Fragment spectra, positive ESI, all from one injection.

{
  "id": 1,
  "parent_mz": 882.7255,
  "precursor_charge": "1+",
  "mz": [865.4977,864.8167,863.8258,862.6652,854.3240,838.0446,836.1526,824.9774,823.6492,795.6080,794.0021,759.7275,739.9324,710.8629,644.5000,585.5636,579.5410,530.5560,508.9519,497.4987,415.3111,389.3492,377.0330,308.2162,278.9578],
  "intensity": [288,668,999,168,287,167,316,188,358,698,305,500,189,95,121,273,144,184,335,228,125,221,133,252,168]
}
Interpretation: Ion formula probably C59H96NO4+. This scan alone may not settle the call. It comes off at 4066 s.

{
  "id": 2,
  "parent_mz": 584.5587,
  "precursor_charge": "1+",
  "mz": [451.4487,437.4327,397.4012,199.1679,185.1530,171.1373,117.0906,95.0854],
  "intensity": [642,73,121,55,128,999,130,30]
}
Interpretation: Ion formula probably C36H74NO4+. This scan alone may not settle the call. It comes off at 4018 s.
Fragment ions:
- 117.0906 C6H13O2+
- 171.1373 C10H19O2+
- 185.1530 C11H21O2+
- 199.1679 C12H23O2+
- 397.4012 C26H53O2+
- 437.4327 C29H57O2+
- 451.4487 C30H59O2+

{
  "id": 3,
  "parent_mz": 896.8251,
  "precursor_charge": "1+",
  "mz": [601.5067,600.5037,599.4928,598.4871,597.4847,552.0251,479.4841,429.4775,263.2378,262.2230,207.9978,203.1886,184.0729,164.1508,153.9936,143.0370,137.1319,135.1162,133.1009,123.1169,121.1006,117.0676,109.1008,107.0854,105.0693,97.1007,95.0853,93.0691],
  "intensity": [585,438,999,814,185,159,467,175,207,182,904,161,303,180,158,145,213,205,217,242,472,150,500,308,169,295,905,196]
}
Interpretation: Small ions: 137.1319 C10H17+, 135.1162 C10H15+, 133.1009 C10H13+, 123.1169 C9H15+, 121.1006 C9H13+, 109.1008 C8H13+, 107.0854 C8H11+, 105.0693 C8H9+, 97.1007 C7H13+, 95.0853 C7H11+, 93.0691 C7H9+. It comes off at 4125 s.

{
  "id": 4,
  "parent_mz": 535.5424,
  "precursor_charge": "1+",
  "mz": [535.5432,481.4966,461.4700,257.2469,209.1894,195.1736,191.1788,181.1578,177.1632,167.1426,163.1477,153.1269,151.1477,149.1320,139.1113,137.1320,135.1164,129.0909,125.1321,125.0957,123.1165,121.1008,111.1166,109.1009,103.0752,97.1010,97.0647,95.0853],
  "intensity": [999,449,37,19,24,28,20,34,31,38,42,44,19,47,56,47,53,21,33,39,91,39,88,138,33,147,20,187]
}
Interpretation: Ion formula probably C36H71O2+. This ion alone may not settle the call. It comes off at 4054 s.
Fragment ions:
- 95.0853 C7H11+
- 97.0647 C6H9O+
- 97.1010 C7H13+
- 103.0752 C5H11O2+
- 109.1009 C8H13+
- 111.1166 C8H15+
- 121.1008 C9H13+
- 123.1165 C9H15+
- 125.0957 C8H13O+
- 125.1321 C9H17+
- 129.0909 C7H13O2+
- 135.1164 C10H15+
- 137.1320 C10H17+
- 139.1113 C9H15O+
- 149.1320 C11H17+
- 151.1477 C11H19+
- 153.1269 C10H17O+
- 163.1477 C12H19+
- 167.1426 C11H19O+
- 177.1632 C13H21+
- 181.1578 C12H21O+
- 191.1788 C14H23+
- 195.1736 C13H23O+
- 209.1894 C14H25O+
- 257.2469 C16H33O2+
- 461.4700 C32H61O+
- 481.4966 C32H65O2+
- 535.5432 precursor

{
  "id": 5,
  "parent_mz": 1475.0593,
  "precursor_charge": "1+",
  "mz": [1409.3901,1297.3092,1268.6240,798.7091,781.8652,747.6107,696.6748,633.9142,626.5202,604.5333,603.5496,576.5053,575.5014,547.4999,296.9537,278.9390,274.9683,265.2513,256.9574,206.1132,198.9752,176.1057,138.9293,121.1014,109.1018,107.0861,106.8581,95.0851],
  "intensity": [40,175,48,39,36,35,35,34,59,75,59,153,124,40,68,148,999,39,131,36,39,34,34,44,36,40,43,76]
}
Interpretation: Ion formula probably C81H154NO17P2+. Likely class: Glycerophospholipids. It comes off at 4050 s.
Fragment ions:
- 95.0851 C7H11+
- 107.0861 C8H11+
- 121.1014 C9H13+
- 296.9537 C7H7O9P2+

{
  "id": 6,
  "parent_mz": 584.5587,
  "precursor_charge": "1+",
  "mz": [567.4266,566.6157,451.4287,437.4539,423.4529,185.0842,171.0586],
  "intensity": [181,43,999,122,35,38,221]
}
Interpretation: Ion formula probably C36H74NO4+. Some main peaks are unassigned, so the spectrum may be mixed. It comes off at 4019 s.

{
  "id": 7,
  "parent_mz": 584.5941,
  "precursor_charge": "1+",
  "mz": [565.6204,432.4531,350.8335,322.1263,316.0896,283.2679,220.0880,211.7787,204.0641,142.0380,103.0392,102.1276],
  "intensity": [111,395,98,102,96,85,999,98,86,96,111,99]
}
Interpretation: Small ions: 103.0392 C4H7O3+, 102.1276 C6H16N+. It comes off at 4108 s.

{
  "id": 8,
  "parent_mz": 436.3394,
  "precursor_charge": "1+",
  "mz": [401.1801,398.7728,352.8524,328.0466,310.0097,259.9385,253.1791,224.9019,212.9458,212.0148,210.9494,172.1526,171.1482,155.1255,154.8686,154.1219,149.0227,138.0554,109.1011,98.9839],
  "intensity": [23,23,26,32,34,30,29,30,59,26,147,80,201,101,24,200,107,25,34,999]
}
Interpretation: Ion formula probably C26H46NO4+. This scan alone may not settle the call. Some main peaks are unassigned, so the spectrum may be mixed. It comes off at 4080 s.

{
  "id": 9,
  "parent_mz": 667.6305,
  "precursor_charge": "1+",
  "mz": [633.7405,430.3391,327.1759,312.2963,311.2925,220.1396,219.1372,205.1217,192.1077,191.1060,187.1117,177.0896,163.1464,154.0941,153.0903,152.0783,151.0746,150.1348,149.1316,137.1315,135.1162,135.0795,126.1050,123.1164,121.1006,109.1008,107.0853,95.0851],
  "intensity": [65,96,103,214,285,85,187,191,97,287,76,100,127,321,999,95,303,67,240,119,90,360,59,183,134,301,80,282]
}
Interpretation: Ion formula probably C41H83N2O4+. This scan alone may not settle the call. It comes off at 4135 s.
Fragment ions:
- 95.0851 C7H11+
- 107.0853 C8H11+
- 109.1008 C8H13+
- 121.1006 C9H13+
- 123.1164 C9H15+
- 135.0795 C9H11O+
- 135.1162 C10H15+
- 137.1315 C10H17+
- 149.1316 C11H17+
- 151.0746 C9H11O2+
- 153.0903 C9H13O2+
- 177.0896 C11H13O2+
- 187.1117 C13H15O+
- 191.1060 C12H15O2+
- 205.1217 C13H17O2+
- 219.1372 C14H19O2+
- 311.2925 C20H39O2+

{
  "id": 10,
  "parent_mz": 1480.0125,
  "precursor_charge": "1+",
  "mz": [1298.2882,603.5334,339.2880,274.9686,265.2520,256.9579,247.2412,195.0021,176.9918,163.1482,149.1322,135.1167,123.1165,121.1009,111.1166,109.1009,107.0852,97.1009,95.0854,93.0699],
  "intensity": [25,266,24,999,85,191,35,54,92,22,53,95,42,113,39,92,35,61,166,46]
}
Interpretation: Ion C81H150NaO17P2+, likely [M+Na]+ of C81H150O17P2; structure open. Likely class: Glycerophospholipids. It comes off at 4121 s.
Fragment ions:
- 93.0699 C7H9+
- 95.0854 C7H11+
- 97.1009 C7H13+
- 109.1009 C8H13+
- 121.1009 C9H13+
- 123.1165 C9H15+
- 135.1167 C10H15+
- 149.1322 C11H17+
- 176.9918 C3H7NaO5P+
- 195.0021 C3H9NaO6P+
- 256.9579 C3H8NaO8P2+
- 265.2520 C18H33O+
- 274.9686 C3H10NaO9P2+

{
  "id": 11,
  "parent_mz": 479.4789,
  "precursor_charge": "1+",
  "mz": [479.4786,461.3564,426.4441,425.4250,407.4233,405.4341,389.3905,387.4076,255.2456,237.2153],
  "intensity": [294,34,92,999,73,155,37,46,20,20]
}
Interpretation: Ion formula probably C32H63O2+. This scan alone may not settle the call. Some main peaks are unassigned, so the spectrum may be mixed. It comes off at 4038 s.

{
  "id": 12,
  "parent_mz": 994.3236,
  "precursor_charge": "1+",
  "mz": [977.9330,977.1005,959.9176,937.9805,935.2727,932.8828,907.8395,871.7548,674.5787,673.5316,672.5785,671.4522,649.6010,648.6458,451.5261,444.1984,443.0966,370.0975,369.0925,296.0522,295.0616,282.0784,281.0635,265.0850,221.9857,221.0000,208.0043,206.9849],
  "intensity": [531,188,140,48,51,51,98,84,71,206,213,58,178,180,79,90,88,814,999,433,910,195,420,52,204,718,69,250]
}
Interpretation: Reads as siloxane background ion. This scan alone may not settle the call. It comes off at 4105 s.

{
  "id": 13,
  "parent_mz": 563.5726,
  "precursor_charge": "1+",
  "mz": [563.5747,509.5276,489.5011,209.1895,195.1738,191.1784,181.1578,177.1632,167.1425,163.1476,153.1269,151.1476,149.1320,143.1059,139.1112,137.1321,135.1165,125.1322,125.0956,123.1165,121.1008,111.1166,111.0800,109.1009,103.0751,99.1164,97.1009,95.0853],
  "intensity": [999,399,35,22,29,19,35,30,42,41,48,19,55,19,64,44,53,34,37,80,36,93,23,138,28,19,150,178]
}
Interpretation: Ion formula probably C38H75O2+. This ion alone may not settle the call. It comes off at 4141 s.
Fragment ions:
- 95.0853 C7H11+
- 97.1009 C7H13+
- 99.1164 C7H15+
- 103.0751 C5H11O2+
- 109.1009 C8H13+
- 111.0800 C7H11O+
- 111.1166 C8H15+
- 121.1008 C9H13+
- 123.1165 C9H15+
- 125.0956 C8H13O+
- 125.1322 C9H17+
- 135.1165 C10H15+
- 137.1321 C10H17+
- 139.1112 C9H15O+
- 143.1059 C8H15O2+
- 149.1320 C11H17+
- 151.1476 C11H19+
- 153.1269 C10H17O+
- 163.1476 C12H19+
- 167.1425 C11H19O+
- 177.1632 C13H21+
- 181.1578 C12H21O+
- 191.1784 C14H23+
- 195.1738 C13H23O+
- 209.1895 C14H25O+
- 489.5011 C34H65O+
- 509.5276 C34H69O2+
- 563.5747 precursor

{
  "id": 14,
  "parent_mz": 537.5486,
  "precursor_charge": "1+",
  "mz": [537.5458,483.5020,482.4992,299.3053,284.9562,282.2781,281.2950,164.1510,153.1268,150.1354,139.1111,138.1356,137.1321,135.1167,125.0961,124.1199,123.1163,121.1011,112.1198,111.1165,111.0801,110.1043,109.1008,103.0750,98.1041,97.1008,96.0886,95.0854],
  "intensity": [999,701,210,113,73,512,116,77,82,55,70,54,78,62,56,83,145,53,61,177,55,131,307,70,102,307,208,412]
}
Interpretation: Small ions: 153.1268 C10H17O+, 137.1321 C10H17+, 135.1167 C10H15+, 125.0961 C8H13O+, 123.1163 C9H15+, 121.1011 C9H13+, 111.1165 C8H15+, 111.0801 C7H11O+, 109.1008 C8H13+, 103.0750 C5H11O2+, 97.1008 C7H13+, 95.0854 C7H11+. It comes off at 4066 s.

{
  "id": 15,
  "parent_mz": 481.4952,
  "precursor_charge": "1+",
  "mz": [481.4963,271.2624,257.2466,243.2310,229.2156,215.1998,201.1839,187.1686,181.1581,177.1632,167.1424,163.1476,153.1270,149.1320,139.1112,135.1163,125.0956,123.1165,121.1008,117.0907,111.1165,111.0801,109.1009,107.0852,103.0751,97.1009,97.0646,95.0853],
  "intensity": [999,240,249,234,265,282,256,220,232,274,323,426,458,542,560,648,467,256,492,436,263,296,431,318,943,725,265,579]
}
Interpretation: Tentatively Methyl hentriacontanoate, CCCCCCCCCCCCCCCCCCCCCCCCCCCCCCC(=O)OC or a related isomer (C32H64O2, [M+H]+). Likely class: Fatty Acyls. It comes off at 4054 s.
Fragment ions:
- 95.0853 C7H11+
- 97.0646 C6H9O+
- 97.1009 C7H13+
- 103.0751 C5H11O2+
- 107.0852 C8H11+
- 109.1009 C8H13+
- 111.0801 C7H11O+
- 111.1165 C8H15+
- 117.0907 C6H13O2+
- 121.1008 C9H13+
- 123.1165 C9H15+
- 125.0956 C8H13O+
- 135.1163 C10H15+
- 139.1112 C9H15O+
- 149.1320 C11H17+
- 153.1270 C10H17O+
- 163.1476 C12H19+
- 167.1424 C11H19O+
- 177.1632 C13H21+
- 181.1581 C12H21O+
- 187.1686 C11H23O2+
- 201.1839 C12H25O2+
- 215.1998 C13H27O2+
- 229.2156 C14H29O2+
- 243.2310 C15H31O2+
- 257.2466 C16H33O2+
- 271.2624 C17H35O2+
- 481.4963 precursor
Chance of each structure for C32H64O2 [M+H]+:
- Methyl hentriacontanoate, CCCCCCCCCCCCCCCCCCCCCCCCCCCCCCC(=O)OC (21%)
- ethyl triacontanoate, CCCCCCCCCCCCCCCCCCCCCCCCCCCCCC(=O)OCC (5%)
- hexyl hexacosanoate, CCCCCCCCCCCCCCCCCCCCCCCCCC(=O)OCCCCCC (4%)
- not listed (70%)

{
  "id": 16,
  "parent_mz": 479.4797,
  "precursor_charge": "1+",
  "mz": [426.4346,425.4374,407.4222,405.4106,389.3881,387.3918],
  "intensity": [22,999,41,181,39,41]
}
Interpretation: Ion formula probably C32H63O2+. This scan alone may not settle the call. It comes off at 4115 s.

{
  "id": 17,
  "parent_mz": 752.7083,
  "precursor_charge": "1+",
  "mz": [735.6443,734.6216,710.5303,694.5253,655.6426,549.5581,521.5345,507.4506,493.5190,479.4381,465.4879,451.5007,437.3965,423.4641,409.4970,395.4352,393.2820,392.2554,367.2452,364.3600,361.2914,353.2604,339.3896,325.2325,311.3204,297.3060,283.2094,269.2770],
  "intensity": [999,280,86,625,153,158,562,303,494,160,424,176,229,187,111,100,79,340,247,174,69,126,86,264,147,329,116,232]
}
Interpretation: Ion formula probably C47H94NO5+. Some main peaks are unassigned, so the spectrum may be mixed. It comes off at 4045 s.

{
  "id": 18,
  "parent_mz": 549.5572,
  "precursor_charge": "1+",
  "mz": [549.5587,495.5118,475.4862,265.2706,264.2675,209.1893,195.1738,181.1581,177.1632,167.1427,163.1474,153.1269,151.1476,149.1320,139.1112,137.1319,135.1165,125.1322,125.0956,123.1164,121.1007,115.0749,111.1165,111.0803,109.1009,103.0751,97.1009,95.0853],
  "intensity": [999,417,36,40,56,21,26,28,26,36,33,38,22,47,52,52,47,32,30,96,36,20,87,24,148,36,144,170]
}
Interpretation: Ion formula probably C37H73O2+. This ion alone may not settle the call. It comes off at 4103 s.
Fragment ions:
- 95.0853 C7H11+
- 97.1009 C7H13+
- 103.0751 C5H11O2+
- 109.1009 C8H13+
- 111.0803 C7H11O+
- 111.1165 C8H15+
- 115.0749 C6H11O2+
- 121.1007 C9H13+
- 123.1164 C9H15+
- 125.0956 C8H13O+
- 125.1322 C9H17+
- 135.1165 C10H15+
- 137.1319 C10H17+
- 139.1112 C9H15O+
- 149.1320 C11H17+
- 151.1476 C11H19+
- 153.1269 C10H17O+
- 163.1474 C12H19+
- 167.1427 C11H19O+
- 177.1632 C13H21+
- 181.1581 C12H21O+
- 195.1738 C13H23O+
- 209.1893 C14H25O+
- 475.4862 C33H63O+
- 495.5118 C33H67O2+
- 549.5587 precursor

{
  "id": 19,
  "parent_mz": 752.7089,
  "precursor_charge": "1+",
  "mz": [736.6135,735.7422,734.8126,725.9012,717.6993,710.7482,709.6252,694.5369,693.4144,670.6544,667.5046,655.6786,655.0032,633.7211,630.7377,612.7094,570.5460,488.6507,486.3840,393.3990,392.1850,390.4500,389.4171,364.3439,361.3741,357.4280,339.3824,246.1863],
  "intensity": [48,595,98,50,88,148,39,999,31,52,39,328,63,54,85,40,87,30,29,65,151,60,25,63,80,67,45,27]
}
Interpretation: Ion formula probably C47H94NO5+. It comes off at 4120 s.

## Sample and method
Species: Mus musculus
Instrument: LTQ Orbitrap Velos
Extract: MPLEx chloroform/methanol, lipid phase
Time: 4 days
Treatment: mock (PBS)
Strain: C57BL/6J
Material: brain cortex
Method: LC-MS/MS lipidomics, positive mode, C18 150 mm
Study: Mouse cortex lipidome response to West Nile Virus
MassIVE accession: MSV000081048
